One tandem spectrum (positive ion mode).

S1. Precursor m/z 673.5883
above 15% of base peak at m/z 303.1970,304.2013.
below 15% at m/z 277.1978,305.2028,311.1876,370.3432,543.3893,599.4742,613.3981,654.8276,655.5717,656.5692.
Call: The ion is C45H78NaO2+. This scan alone may not settle the call. tR 1740 s.

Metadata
Species: Homo sapiens
Instrument: LTQ Velos ETD
Run details: material: blood plasma; method: LC-MS/MS lipidomics, positive mode
Study: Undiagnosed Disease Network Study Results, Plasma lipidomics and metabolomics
